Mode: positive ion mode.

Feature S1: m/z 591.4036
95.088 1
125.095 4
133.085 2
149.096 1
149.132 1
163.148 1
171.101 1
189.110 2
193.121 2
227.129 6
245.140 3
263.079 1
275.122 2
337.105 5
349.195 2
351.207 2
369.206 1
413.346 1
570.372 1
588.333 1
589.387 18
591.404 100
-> Low-mass fragments fit 95.088 C7H11+. Observed at 5.8 min.

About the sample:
Organism or sample type: Homo sapiens
Instrument: maXis
Preparation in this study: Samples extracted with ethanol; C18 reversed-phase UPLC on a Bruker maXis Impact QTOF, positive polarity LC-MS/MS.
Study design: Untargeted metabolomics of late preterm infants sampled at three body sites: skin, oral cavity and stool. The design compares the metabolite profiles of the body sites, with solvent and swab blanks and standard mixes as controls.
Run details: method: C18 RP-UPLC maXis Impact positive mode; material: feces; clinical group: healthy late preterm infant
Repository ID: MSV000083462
